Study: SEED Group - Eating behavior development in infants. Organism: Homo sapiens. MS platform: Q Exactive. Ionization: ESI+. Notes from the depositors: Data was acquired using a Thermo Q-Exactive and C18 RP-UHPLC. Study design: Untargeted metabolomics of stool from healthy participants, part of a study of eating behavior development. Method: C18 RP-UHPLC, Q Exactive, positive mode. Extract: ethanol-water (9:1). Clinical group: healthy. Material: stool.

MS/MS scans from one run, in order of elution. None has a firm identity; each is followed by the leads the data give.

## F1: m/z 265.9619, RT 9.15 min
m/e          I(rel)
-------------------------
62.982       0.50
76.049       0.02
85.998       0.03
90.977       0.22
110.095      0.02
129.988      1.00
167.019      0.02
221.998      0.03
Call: Likely inorganic or metal-containing ion.

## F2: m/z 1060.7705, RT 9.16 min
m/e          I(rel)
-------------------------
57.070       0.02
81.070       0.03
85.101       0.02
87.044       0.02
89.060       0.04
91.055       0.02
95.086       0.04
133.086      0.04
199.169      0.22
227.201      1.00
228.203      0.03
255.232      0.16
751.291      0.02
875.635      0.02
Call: C54H110NO18+; most likely C54H106O18 as [M+NH4]+. No structure assigned.
Candidates for C54H106O18 [M+NH4]+, with the chance of each: CCCCCCCCCCCC(=O)OCCOCCOCCOCCOCCOCCOCCOCCOCCOCCOCCOCCOCCOCCOCCOC(=O)CCCCCCCCCCC (in silico) 12%; CCCCCCCCCCCCCC(=O)OCCOCCOCCOCCOCCOCCOCCOCCOCCOCCOCCOCCOCCOCCOCCOC(=O)CCCCCCCCC (in silico) 5%; not listed 83%
Peak formulas, by exact mass: 89.060 C4H9O2+; 199.169 C12H23O2+; 227.201 C14H27O2+; 255.232 C16H31O2+

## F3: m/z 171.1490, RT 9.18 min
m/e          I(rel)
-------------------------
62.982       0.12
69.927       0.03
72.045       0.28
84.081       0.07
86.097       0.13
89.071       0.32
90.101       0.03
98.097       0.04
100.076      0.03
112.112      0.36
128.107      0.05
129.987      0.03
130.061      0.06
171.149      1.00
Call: C9H19N2O+; most likely C9H18N2O as [M+H]+. No structure assigned.
Peak formulas, by exact mass: 72.045 C3H6NO+ loss of C6H13N; 84.081 C5H10N+ loss of C4H9NO; 86.097 C5H12N+ loss of C4H7NO; 89.071 C3H9N2O+ loss of C6H10; 98.097 C6H12N+ loss of C3H7NO; 100.076 C5H10NO+ loss of C4H9N; 112.112 C7H14N+ loss of C2H5NO; 128.107 C7H14NO+ loss of C2H5N; 171.149 C9H19N2O+ precursor

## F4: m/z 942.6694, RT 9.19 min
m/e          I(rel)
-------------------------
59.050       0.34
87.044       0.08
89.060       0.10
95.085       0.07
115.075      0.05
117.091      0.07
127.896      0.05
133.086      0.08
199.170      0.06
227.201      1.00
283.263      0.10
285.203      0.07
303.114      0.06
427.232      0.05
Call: By mass alone: 117.091 C6H13O2+, 115.075 C6H11O2+, 95.085 C7H11+, 89.060 C4H9O2+, 87.044 C4H7O2+, 59.050 C3H7O+.

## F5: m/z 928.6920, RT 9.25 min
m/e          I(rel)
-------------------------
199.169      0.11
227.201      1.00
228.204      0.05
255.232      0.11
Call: [M+NH4]+ of C48H94O15; a weak lead is CCCCCCCCCCCC(=O)OCCOCCOCCOCCOCCOCCOCCOCCOCCOCCOCCOCCOC(=O)CCCCCCCCCCC or something close to it. Class: Glycerolipids.
Candidates for C48H94O15 [M+NH4]+, with the chance of each: CCCCCCCCCCCC(=O)OCCOCCOCCOCCOCCOCCOCCOCCOCCOCCOCCOCCOC(=O)CCCCCCCCCCC 54%; CCCCCCCCCCCCCC(=O)OCCOCCOCCOCCOCCOCCOCCOCCOCCOCCOCCOCCOC(=O)CCCCCCCCC (in silico) 5%; not listed 41%
Peak formulas, by exact mass: 199.169 C12H23O2+; 227.201 C14H27O2+; 255.232 C16H31O2+

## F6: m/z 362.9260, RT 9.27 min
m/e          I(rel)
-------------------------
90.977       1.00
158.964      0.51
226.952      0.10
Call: Reads as salt cluster ion (C5H5O10Na6+).

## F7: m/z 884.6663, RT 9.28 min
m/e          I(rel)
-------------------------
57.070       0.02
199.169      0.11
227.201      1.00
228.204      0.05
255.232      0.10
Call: C46H94NO14+; most likely C46H90O14 as [M+NH4]+. No structure assigned.
Candidates for C46H90O14 [M+NH4]+, with the chance of each: CCCCCCCCCCCC(=O)OCCOCCOCCOCCOCCOCCOCCOCCOCCOCCOCCOC(=O)CCCCCCCCCCC 30%; CCCCCCCCCCCCCC(=O)OCCOCCOCCOCCOCCOCCOCCOCCOCCOCCOCCOC(=O)CCCCCCCCC (in silico) 8%; not listed 62%
Peak formulas, by exact mass: 199.169 C12H23O2+; 227.201 C14H27O2+; 255.232 C16H31O2+

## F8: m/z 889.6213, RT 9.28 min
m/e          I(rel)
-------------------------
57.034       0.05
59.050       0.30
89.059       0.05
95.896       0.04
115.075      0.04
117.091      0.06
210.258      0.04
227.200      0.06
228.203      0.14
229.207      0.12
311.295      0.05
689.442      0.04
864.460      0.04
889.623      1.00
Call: [M+Na]+ of C46H90O14; a weak lead is CCCCCCCCCCCC(=O)OCCOCCOCCOCCOCCOCCOCCOCCOCCOCCOCCOC(=O)CCCCCCCCCCC or something close to it.
Candidates for C46H90O14 [M+Na]+, with the chance of each: CCCCCCCCCCCC(=O)OCCOCCOCCOCCOCCOCCOCCOCCOCCOCCOCCOC(=O)CCCCCCCCCCC 51%; not listed 49%
Peak formulas, by exact mass: 57.034 C3H5O+; 59.050 C3H7O+; 89.059 C4H9O2+; 115.075 C6H11O2+; 117.091 C6H13O2+; 227.200 C14H27O2+; 311.295 C20H39O2+; 689.442 C34H66NaO12+; 889.623 C46H90NaO14+ precursor

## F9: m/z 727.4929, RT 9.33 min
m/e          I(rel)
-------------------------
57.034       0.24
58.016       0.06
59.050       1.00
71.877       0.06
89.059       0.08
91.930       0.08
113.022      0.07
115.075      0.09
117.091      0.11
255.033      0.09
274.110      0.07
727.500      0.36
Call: By mass alone: 89.059 C4H9O2+, 59.050 C3H7O+, 57.034 C3H5O+.

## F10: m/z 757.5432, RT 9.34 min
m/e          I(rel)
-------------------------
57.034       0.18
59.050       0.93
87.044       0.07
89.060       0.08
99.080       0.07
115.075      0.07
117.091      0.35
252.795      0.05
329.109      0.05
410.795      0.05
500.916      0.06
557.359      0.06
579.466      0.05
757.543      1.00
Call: C40H78NaO11+; most likely C40H78O11 as [M+Na]+. No structure assigned. Class: Glycerolipids. This ion alone may not settle the call.
Peak formulas, by exact mass: 57.034 C3H5O+; 59.050 C3H7O+; 87.044 C4H7O2+; 99.080 C6H11O+; 115.075 C6H11O2+; 117.091 C6H13O2+; 329.109 C11H21O11+; 757.543 C40H78NaO11+ precursor

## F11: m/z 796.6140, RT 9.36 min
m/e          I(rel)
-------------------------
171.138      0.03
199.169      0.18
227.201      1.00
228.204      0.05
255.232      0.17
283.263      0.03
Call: [M+NH4]+ of C42H82O12; a weak lead is CCCCCCCCCCCC(=O)OCCOCCOCCOCCOCCOCCOCCOCCOCCOC(=O)CCCCCCCCCCC or something close to it.
Candidates for C42H82O12 [M+NH4]+, with the chance of each: CCCCCCCCCCCC(=O)OCCOCCOCCOCCOCCOCCOCCOCCOCCOC(=O)CCCCCCCCCCC 59%; CCCCCCCCCCCCCC(=O)OCCOCCOCCOCCOCCOCCOCCOCCOCCOC(=O)CCCCCCCCC (in silico) 3%; not listed 38%
Peak formulas, by exact mass: 199.169 C12H23O2+; 227.201 C14H27O2+; 255.232 C16H31O2+

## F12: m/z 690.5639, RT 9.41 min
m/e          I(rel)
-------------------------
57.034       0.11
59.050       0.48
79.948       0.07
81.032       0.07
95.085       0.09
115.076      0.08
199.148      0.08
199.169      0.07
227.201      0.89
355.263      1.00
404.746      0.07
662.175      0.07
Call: Likely CCCCCCCCC=CCCCCCCCC(=O)OC1CCC2(C)C(C1)CC(O)C1C2CC(O)C2(C)C(C(C)CCC(=O)O)CCC12 or a close isomer (C42H72O6, [M+NH4]+). Class: Steroids and steroid derivatives. This scan alone may not settle the call.
Candidates for C42H72O6 [M+NH4]+, with the chance of each: CCCCCCCCC=CCCCCCCCC(=O)OC1CCC2(C)C(C1)CC(O)C1C2CC(O)C2(C)C(C(C)CCC(=O)O)CCC12 22%; not listed 78%
Peak formulas, by exact mass: 57.034 C3H5O+; 59.050 C3H7O+; 95.085 C7H11+; 115.076 C6H11O2+; 199.148 C15H19+; 199.169 C12H23O2+; 227.201 C14H27O2+; 355.263 C24H35O2+

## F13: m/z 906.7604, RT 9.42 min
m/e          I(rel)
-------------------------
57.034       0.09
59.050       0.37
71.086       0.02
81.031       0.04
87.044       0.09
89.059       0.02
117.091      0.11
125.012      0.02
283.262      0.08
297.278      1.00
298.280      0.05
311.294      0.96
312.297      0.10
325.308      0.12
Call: By mass alone: 87.044 C4H7O2+, 59.050 C3H7O+, 57.034 C3H5O+.

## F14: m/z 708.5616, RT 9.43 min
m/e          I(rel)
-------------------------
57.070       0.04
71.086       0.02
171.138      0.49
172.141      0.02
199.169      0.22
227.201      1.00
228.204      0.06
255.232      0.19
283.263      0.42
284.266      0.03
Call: C38H78NO10+; most likely C38H74O10 as [M+NH4]+. No structure assigned.
Candidates for C38H74O10 [M+NH4]+, with the chance of each: CCCCCCCCCCCC(=O)OCCOCCOCCOCCOCCOCCOCCOC(=O)CCCCCCCCCCC 30%; CCCCCCCCCCCCCCCC(=O)OCCOCCOCCOCCOCCOCCOCCOC(=O)CCCCCCC 27%; not listed 43%
Peak formulas, by exact mass: 57.070 C4H9+; 171.138 C10H19O2+; 199.169 C12H23O2+; 227.201 C14H27O2+; 255.232 C16H31O2+; 283.263 C18H35O2+

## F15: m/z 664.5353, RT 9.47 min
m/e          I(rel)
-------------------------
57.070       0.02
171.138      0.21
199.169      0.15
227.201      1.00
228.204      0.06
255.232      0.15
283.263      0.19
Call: [M+NH4]+ of C36H70O9; a weak lead is CCCCCCCCCCCCCCCC(=O)OCCOCCOCCOCCOCCOCCOC(=O)CCCCCCC or something close to it. Class: Fatty Acyls.
Candidates for C36H70O9 [M+NH4]+, with the chance of each: CCCCCCCCCCCCCCCC(=O)OCCOCCOCCOCCOCCOCCOC(=O)CCCCCCC 29%; CCCCCCCCCCCC(=O)OCCOCCOCCOCCOCCOCCOC(=O)CCCCCCCCCCC 28%; CCCCCCCCCCCCCC(=O)OCCOCCOCCOCCOCCOCCOC(=O)CCCCCCCCC (in silico) 4%; not listed 39%
Peak formulas, by exact mass: 171.138 C10H19O2+; 199.169 C12H23O2+; 227.201 C14H27O2+; 255.232 C16H31O2+; 283.263 C18H35O2+

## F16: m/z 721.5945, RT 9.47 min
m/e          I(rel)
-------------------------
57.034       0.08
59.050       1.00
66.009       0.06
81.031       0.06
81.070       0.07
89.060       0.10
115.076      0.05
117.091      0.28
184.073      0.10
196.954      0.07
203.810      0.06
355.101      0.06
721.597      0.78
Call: Likely CCCCCCCCCCCCCCCCCC(=O)OCCOCCOCCOCCOC(=O)CCCCCCCCCCCCCCC or a close isomer (C42H82O7, [M+Na]+). This ion alone may not settle the call.
Peak formulas, by exact mass: 57.034 C3H5O+; 59.050 C3H7O+; 81.031 C3H6NaO+; 81.070 C6H9+; 115.076 C6H11O2+; 117.091 C6H13O2+; 721.597 C42H82NaO7+ precursor

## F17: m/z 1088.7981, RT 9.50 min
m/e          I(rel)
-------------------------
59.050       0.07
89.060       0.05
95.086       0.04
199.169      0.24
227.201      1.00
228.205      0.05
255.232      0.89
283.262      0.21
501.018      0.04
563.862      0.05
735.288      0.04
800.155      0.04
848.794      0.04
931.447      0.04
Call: Ion formula probably C56H114NO18+.
Candidates for C56H110O18 [M+NH4]+, with the chance of each: CCCCCCCCCCCCCC(=O)OCCOCCOCCOCCOCCOCCOCCOCCOCCOCCOCCOCCOCCOCCOCCOC(=O)CCCCCCCCCCC (in silico) 18%; not listed 82%
Peak formulas, by exact mass: 59.050 C3H7O+; 89.060 C4H9O2+; 199.169 C12H23O2+; 227.201 C14H27O2+; 255.232 C16H31O2+; 283.262 C18H35O2+
